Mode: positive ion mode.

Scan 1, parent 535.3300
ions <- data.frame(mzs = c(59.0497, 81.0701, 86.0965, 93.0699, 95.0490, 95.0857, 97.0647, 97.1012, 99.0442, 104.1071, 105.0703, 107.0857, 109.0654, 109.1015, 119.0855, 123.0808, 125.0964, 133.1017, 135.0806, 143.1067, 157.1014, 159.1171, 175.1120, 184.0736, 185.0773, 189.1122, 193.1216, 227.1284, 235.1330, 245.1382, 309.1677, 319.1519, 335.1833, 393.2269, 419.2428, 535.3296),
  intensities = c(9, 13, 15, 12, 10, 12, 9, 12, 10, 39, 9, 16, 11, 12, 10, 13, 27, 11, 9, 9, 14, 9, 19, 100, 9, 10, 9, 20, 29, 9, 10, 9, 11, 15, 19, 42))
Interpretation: Low-mass fragments fit 159.1171 C12H15+, 157.1014 C12H13+, 133.1017 C10H13+, 119.0855 C9H11+, 109.1015 C8H13+, 109.0654 C7H9O+, 107.0857 C8H11+, 105.0703 C8H9+, 104.1071 C5H14NO+, 97.1012 C7H13+, 95.0857 C7H11+, 93.0699 C7H9+, 86.0965 C5H12N+, 81.0701 C6H9+, 59.0497 C3H7O+. Formula: undetermined. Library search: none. Retention 199 s.

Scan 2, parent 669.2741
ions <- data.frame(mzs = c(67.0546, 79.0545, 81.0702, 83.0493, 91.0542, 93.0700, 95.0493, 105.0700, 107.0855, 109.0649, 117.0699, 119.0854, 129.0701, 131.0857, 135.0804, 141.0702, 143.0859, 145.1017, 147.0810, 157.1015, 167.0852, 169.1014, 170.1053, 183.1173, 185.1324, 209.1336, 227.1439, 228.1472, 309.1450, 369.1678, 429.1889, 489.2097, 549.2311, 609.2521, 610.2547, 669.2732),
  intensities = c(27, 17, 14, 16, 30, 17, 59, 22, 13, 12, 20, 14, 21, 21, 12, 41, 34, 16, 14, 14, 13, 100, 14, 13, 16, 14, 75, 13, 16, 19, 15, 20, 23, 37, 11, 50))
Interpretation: C30H46NaO15+; most likely C30H46O15 as [M+Na]+. No structure assigned. This ion alone may not settle the call. Retention 199 s.
Assigned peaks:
  67.0546 C5H7+
  79.0545 C6H7+
  81.0702 C6H9+
  83.0493 C5H7O+
  91.0542 C7H7+
  93.0700 C7H9+
  95.0493 C6H7O+
  105.0700 C8H9+
  107.0855 C8H11+
  109.0649 C7H9O+
  117.0699 C9H9+
  119.0854 C9H11+
  129.0701 C10H9+
  131.0857 C10H11+
  135.0804 C9H11O+
  141.0702 C11H9+
  143.0859 C11H11+
  145.1017 C11H13+
  147.0810 C10H11O+
  157.1015 C12H13+
  167.0852 C13H11+
  169.1014 C13H13+
  183.1173 C14H15+
  185.1324 C14H17+
  209.1336 C16H17+
  227.1439 C16H19O+
  309.1450 C18H22NaO3+
  369.1678 C20H26NaO5+
  429.1889 C22H30NaO7+
  489.2097 C24H34NaO9+
  609.2521 C28H42NaO13+ (loss of C2H4O2)
  669.2732 C30H46NaO15+ precursor

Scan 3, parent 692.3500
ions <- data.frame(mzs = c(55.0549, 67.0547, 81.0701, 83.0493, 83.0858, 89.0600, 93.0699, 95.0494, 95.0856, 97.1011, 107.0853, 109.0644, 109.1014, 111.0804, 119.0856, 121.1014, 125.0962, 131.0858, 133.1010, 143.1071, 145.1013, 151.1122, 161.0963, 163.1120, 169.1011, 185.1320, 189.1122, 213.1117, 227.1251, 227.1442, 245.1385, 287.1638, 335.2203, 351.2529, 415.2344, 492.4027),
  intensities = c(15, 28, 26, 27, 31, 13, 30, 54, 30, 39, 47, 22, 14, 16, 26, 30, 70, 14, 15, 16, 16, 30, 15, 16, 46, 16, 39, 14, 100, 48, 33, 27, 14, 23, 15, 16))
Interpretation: Low-mass fragments fit 169.1011 C13H13+, 145.1013 C11H13+, 133.1010 C10H13+, 131.0858 C10H11+, 119.0856 C9H11+, 109.1014 C8H13+, 107.0853 C8H11+, 97.1011 C7H13+, 95.0856 C7H11+, 93.0699 C7H9+, 89.0600 C4H9O2+, 83.0858 C6H11+, 81.0701 C6H9+, 67.0547 C5H7+, 55.0549 C4H7+. Formula: undetermined. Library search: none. Retention 200 s.

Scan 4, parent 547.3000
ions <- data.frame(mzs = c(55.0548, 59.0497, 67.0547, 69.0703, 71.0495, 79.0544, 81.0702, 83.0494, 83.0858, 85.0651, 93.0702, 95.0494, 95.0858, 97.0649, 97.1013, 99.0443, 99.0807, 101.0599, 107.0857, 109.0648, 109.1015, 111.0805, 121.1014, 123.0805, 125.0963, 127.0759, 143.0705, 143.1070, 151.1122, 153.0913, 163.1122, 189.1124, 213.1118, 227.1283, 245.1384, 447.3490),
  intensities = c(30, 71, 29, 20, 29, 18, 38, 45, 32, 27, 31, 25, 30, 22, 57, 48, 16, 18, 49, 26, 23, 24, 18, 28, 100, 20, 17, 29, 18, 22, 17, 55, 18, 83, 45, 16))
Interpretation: Low-mass fragments fit 127.0759 C7H11O2+, 109.1015 C8H13+, 107.0857 C8H11+, 97.1013 C7H13+, 95.0858 C7H11+, 93.0702 C7H9+, 83.0858 C6H11+, 81.0702 C6H9+, 79.0544 C6H7+, 69.0703 C5H9+, 67.0547 C5H7+, 59.0497 C3H7O+, 55.0548 C4H7+. Tentative formulas, best first: C23H47O14+ (100% of fragment height). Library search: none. Retention 200 s.

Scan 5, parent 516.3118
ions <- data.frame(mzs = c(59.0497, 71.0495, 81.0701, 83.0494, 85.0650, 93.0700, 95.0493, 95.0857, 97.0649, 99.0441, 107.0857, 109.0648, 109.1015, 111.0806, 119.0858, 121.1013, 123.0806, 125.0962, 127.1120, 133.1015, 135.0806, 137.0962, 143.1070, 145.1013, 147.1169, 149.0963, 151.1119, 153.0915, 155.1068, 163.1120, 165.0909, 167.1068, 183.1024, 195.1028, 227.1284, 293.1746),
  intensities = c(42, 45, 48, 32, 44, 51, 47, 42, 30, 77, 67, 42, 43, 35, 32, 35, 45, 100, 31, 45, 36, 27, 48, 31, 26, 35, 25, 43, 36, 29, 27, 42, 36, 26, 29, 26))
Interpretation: Low-mass fragments fit 147.1169 C11H15+, 145.1013 C11H13+, 133.1015 C10H13+, 119.0858 C9H11+, 109.1015 C8H13+, 107.0857 C8H11+, 95.0857 C7H11+, 93.0700 C7H9+, 81.0701 C6H9+, 59.0497 C3H7O+. Tentative formulas, best first: C33H42NO4+ (100% of fragment height). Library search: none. Retention 200 s.

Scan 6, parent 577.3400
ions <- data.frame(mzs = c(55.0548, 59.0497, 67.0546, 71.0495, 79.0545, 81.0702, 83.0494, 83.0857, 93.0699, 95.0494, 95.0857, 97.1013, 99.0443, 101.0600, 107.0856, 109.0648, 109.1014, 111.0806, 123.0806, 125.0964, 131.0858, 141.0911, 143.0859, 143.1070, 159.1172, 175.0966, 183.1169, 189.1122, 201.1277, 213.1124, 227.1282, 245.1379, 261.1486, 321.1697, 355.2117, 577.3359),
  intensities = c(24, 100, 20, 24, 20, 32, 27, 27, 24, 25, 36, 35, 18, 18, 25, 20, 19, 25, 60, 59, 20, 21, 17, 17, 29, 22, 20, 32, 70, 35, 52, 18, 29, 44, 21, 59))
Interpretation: Low-mass fragments fit 159.1172 C12H15+, 143.0859 C11H11+, 131.0858 C10H11+, 109.1014 C8H13+, 107.0856 C8H11+, 97.1013 C7H13+, 95.0857 C7H11+, 93.0699 C7H9+, 83.0857 C6H11+, 81.0702 C6H9+, 79.0545 C6H7+, 67.0546 C5H7+, 59.0497 C3H7O+, 55.0548 C4H7+. Tentative formulas, best first: C32H49O9+ (100% of fragment height). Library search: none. Retention 200 s.

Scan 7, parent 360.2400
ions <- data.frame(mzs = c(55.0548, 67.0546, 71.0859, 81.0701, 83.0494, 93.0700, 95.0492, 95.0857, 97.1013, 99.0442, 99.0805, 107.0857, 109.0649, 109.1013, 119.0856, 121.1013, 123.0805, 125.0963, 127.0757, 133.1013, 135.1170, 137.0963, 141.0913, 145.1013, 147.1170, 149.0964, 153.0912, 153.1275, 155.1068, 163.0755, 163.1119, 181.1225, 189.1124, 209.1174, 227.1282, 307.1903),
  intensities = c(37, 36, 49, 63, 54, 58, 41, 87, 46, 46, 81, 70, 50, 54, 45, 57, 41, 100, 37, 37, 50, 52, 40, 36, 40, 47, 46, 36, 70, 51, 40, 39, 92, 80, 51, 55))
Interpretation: Tentatively the lipid FA 18:3;O4 (C18H30O6, [M+NH4]+). Retention 200 s.
Assigned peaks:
  55.0548 C4H7+
  67.0546 C5H7+
  71.0859 C5H11+
  81.0701 C6H9+
  83.0494 C5H7O+
  93.0700 C7H9+
  95.0492 C6H7O+
  95.0857 C7H11+
  97.1013 C7H13+
  99.0442 C5H7O2+
  99.0805 C6H11O+
  107.0857 C8H11+
  109.0649 C7H9O+
  109.1013 C8H13+
  119.0856 C9H11+
  127.0757 C7H11O2+
  133.1013 C10H13+
  135.1170 C10H15+
  137.0963 C9H13O+
  141.0913 C8H13O2+
  145.1013 C11H13+
  147.1170 C11H15+
  149.0964 C10H13O+
  153.0912 C9H13O2+
  153.1275 C10H17O+
  155.1068 C9H15O2+
  163.0755 C10H11O2+
  163.1119 C11H15O+
  181.1225 C11H17O2+
  189.1124 C9H17O4+
  227.1282 C12H19O4+
  307.1903 C18H27O4+ (loss of 2 H2O + NH3)

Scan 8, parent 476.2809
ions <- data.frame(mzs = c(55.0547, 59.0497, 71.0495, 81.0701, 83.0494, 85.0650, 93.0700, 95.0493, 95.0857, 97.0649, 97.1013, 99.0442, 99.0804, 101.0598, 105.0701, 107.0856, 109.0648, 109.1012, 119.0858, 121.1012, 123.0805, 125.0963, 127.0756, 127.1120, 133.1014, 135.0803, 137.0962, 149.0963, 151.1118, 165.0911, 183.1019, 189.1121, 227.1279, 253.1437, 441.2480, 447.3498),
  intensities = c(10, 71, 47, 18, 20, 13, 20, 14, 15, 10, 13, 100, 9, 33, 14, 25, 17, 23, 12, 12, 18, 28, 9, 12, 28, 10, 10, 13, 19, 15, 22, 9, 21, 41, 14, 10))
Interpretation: Low-mass fragments fit 133.1014 C10H13+, 119.0858 C9H11+, 109.1012 C8H13+, 107.0856 C8H11+, 105.0701 C8H9+, 97.1013 C7H13+, 95.0857 C7H11+, 93.0700 C7H9+, 81.0701 C6H9+, 59.0497 C3H7O+, 55.0547 C4H7+. Tentative formulas, best first: C30H38NO4+ (96% of fragment height); C27H42NO4S+ (100% of fragment height). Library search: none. Retention 200 s.

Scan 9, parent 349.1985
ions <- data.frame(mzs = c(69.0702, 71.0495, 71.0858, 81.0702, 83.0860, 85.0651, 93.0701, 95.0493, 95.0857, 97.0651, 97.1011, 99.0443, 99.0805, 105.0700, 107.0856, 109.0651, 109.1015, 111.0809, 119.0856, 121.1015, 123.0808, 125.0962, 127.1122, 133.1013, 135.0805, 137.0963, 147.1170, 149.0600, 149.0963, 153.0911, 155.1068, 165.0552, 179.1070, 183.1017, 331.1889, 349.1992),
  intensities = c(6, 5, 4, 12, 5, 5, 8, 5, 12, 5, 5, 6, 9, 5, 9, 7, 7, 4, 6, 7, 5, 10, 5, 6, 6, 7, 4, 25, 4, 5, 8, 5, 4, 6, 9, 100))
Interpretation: Tentative composition C18H30NaO5+. This scan alone may not settle the call. Retention 201 s.
Assigned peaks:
  69.0702 C5H9+
  71.0495 C4H7O+
  71.0858 C5H11+
  81.0702 C6H9+
  83.0860 C6H11+
  85.0651 C5H9O+
  93.0701 C7H9+
  95.0493 C6H7O+
  95.0857 C7H11+
  97.0651 C6H9O+
  97.1011 C7H13+
  99.0443 C5H7O2+
  99.0805 C6H11O+
  105.0700 C8H9+
  107.0856 C8H11+
  109.0651 C7H9O+
  109.1015 C8H13+
  111.0809 C7H11O+
  119.0856 C9H11+
  127.1122 C8H15O+
  133.1013 C10H13+
  135.0805 C9H11O+
  137.0963 C9H13O+
  147.1170 C11H15+
  149.0600 C9H9O2+
  149.0963 C10H13O+
  153.0911 C9H13O2+
  155.1068 C9H15O2+
  165.0552 C9H9O3+
  179.1070 C11H15O2+
  183.1017 C10H15O3+
  331.1889 C18H28NaO4+ (loss of H2O)
  349.1992 C18H30NaO5+ precursor

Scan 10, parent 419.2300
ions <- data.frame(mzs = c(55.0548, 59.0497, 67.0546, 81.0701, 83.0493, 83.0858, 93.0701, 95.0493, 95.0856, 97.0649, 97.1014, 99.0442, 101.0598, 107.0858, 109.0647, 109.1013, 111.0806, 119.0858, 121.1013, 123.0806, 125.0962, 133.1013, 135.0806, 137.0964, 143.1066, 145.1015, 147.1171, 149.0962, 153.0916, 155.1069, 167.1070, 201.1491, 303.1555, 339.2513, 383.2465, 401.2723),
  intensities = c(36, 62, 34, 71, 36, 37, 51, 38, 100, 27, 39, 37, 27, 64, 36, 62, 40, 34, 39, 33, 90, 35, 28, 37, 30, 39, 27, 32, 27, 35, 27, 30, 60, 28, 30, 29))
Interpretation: Low-mass fragments fit 147.1171 C11H15+, 145.1015 C11H13+, 133.1013 C10H13+, 119.0858 C9H11+, 109.1013 C8H13+, 107.0858 C8H11+, 97.1014 C7H13+, 95.0856 C7H11+, 93.0701 C7H9+, 83.0858 C6H11+, 81.0701 C6H9+, 67.0546 C5H7+, 59.0497 C3H7O+, 55.0548 C4H7+. Tentative formulas, best first: C20H35O9+ (94% of fragment height). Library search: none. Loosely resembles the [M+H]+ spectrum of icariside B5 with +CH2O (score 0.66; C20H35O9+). Retention 202 s.

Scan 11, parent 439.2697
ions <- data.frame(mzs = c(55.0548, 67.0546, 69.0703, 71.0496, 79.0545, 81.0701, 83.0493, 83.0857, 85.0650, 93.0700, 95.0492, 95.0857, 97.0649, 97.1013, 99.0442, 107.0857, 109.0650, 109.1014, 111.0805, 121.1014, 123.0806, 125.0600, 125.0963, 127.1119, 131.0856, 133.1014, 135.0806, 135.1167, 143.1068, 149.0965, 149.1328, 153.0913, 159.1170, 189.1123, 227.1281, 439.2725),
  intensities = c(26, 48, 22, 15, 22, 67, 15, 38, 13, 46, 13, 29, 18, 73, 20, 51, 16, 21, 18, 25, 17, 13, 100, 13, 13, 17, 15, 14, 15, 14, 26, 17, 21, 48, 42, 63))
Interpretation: Tentative composition C24H39O7+. Retention 202 s.
Assigned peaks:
  55.0548 C4H7+
  67.0546 C5H7+
  69.0703 C5H9+
  71.0496 C4H7O+
  79.0545 C6H7+
  81.0701 C6H9+
  83.0493 C5H7O+
  83.0857 C6H11+
  85.0650 C5H9O+
  93.0700 C7H9+
  95.0492 C6H7O+
  95.0857 C7H11+
  97.0649 C6H9O+
  97.1013 C7H13+
  99.0442 C5H7O2+
  107.0857 C8H11+
  109.0650 C7H9O+
  109.1014 C8H13+
  111.0805 C7H11O+
  125.0600 C7H9O2+
  127.1119 C8H15O+
  131.0856 C10H11+
  133.1014 C10H13+
  135.0806 C9H11O+
  135.1167 C10H15+
  143.1068 C8H15O2+
  149.0965 C10H13O+
  149.1328 C11H17+
  153.0913 C9H13O2+
  159.1170 C12H15+
  189.1123 C9H17O4+
  227.1281 C12H19O4+
  439.2725 C24H39O7+ precursor

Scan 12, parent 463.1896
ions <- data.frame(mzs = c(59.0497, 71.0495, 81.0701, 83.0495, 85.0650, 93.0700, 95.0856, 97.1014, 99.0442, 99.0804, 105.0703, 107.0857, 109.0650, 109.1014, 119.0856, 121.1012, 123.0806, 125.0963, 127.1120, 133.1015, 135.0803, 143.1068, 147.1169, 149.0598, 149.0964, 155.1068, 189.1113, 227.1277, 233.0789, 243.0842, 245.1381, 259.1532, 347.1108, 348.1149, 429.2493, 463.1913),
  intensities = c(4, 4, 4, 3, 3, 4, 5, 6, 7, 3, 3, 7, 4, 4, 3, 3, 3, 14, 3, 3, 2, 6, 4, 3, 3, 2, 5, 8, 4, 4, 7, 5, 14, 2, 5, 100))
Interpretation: Low-mass fragments fit 147.1169 C11H15+, 133.1015 C10H13+, 119.0856 C9H11+, 109.1014 C8H13+, 107.0857 C8H11+, 105.0703 C8H9+, 97.1014 C7H13+, 95.0856 C7H11+, 93.0700 C7H9+, 81.0701 C6H9+, 59.0497 C3H7O+. Tentative formulas, best first: C23H31N2O6S+ (91% of fragment height). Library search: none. Retention 202 s.

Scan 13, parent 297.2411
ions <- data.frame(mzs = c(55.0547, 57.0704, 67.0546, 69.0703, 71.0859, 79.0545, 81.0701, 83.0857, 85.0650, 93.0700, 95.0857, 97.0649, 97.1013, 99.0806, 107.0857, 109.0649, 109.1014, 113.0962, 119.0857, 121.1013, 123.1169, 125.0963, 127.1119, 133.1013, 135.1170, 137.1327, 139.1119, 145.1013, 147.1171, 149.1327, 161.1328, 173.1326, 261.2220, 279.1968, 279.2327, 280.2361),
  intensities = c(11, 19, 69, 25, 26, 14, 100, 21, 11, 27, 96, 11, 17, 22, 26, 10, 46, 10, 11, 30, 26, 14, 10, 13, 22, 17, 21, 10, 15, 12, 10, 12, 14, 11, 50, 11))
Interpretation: Ion formula C18H33O3+; adduct and structure open. This scan alone may not settle the call. Retention 202 s.
Assigned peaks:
  55.0547 C4H7+
  57.0704 C4H9+
  67.0546 C5H7+
  69.0703 C5H9+
  71.0859 C5H11+
  79.0545 C6H7+
  81.0701 C6H9+
  83.0857 C6H11+
  85.0650 C5H9O+
  93.0700 C7H9+
  95.0857 C7H11+
  97.0649 C6H9O+
  97.1013 C7H13+
  99.0806 C6H11O+
  107.0857 C8H11+
  109.0649 C7H9O+
  109.1014 C8H13+
  113.0962 C7H13O+
  119.0857 C9H11+
  123.1169 C9H15+
  127.1119 C8H15O+
  133.1013 C10H13+
  135.1170 C10H15+
  137.1327 C10H17+
  139.1119 C9H15O+
  145.1013 C11H13+
  147.1171 C11H15+
  149.1327 C11H17+
  161.1328 C12H17+
  261.2220 C18H29O+ (loss of 2 H2O)
  279.2327 C18H31O2+ (loss of H2O)

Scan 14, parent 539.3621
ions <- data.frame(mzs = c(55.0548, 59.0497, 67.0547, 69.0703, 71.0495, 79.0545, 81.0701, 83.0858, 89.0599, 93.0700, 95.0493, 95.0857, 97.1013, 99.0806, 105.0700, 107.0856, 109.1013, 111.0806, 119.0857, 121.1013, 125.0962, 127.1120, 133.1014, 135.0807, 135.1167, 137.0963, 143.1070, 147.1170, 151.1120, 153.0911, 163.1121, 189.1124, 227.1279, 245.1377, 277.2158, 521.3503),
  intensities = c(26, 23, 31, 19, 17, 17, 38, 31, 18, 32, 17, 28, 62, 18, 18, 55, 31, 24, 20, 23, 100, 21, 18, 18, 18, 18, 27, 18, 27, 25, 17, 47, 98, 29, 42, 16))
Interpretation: Tentative composition C30H51O8+. Retention 202 s.
Assigned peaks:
  55.0548 C4H7+
  59.0497 C3H7O+
  67.0547 C5H7+
  69.0703 C5H9+
  71.0495 C4H7O+
  79.0545 C6H7+
  81.0701 C6H9+
  83.0858 C6H11+
  93.0700 C7H9+
  95.0493 C6H7O+
  95.0857 C7H11+
  97.1013 C7H13+
  99.0806 C6H11O+
  105.0700 C8H9+
  107.0856 C8H11+
  109.1013 C8H13+
  111.0806 C7H11O+
  119.0857 C9H11+
  127.1120 C8H15O+
  133.1014 C10H13+
  135.0807 C9H11O+
  135.1167 C10H15+
  137.0963 C9H13O+
  143.1070 C8H15O2+
  147.1170 C11H15+
  151.1120 C10H15O+
  153.0911 C9H13O2+
  163.1121 C11H15O+
  189.1124 C9H17O4+
  227.1279 C12H19O4+
  245.1377 C12H21O5+
  277.2158 C18H29O2+
  521.3503 C30H49O7+ (loss of H2O)

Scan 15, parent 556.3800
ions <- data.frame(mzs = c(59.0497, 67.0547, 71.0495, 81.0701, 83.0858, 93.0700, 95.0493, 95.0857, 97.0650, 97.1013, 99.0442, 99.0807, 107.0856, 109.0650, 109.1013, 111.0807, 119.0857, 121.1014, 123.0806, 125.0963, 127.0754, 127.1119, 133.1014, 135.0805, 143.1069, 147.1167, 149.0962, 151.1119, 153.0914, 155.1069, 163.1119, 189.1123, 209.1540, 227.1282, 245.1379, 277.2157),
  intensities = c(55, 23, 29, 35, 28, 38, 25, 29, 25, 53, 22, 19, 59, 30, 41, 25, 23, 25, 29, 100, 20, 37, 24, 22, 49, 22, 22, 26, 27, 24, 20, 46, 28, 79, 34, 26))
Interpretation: Low-mass fragments fit 147.1167 C11H15+, 133.1014 C10H13+, 119.0857 C9H11+, 109.1013 C8H13+, 107.0856 C8H11+, 97.1013 C7H13+, 95.0857 C7H11+, 93.0700 C7H9+, 83.0858 C6H11+, 81.0701 C6H9+, 67.0547 C5H7+, 59.0497 C3H7O+. Formula: undetermined. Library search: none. Retention 203 s.

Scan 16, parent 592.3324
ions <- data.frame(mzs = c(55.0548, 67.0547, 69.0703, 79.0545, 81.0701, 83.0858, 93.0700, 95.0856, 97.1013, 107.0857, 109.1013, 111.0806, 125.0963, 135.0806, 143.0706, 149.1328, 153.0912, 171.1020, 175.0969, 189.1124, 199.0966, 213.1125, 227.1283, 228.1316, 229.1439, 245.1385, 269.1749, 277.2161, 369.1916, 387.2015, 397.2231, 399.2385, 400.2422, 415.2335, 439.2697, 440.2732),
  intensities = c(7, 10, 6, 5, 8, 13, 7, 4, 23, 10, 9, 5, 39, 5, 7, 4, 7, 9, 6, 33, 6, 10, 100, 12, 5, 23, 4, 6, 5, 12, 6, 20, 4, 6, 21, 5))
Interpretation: Tentative composition C28H50NO12+. Retention 203 s.
Assigned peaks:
  55.0548 C4H7+
  67.0547 C5H7+
  69.0703 C5H9+
  79.0545 C6H7+
  81.0701 C6H9+
  83.0858 C6H11+
  93.0700 C7H9+
  95.0856 C7H11+
  97.1013 C7H13+
  107.0857 C8H11+
  109.1013 C8H13+
  111.0806 C7H11O+
  135.0806 C9H11O+
  143.0706 C7H11O3+
  149.1328 C11H17+
  153.0912 C9H13O2+
  171.1020 C9H15O3+
  175.0969 C8H15O4+
  189.1124 C9H17O4+
  199.0966 C10H15O4+
  213.1125 C11H17O4+
  227.1283 C12H19O4+
  229.1439 C12H21O4+
  245.1385 C12H21O5+
  277.2161 C18H29O2+
  369.1916 C19H29O7+
  387.2015 C19H31O8+
  397.2231 C21H33O7+
  399.2385 C21H35O7+
  415.2335 C21H35O8+
  439.2697 C24H39O7+

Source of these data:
Species: Homo sapiens
Instrument: Q Exactive
Method: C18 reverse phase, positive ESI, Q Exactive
Time: day 3
Material: arm skin swab
Extract: ethanol-water (9:1)
Repository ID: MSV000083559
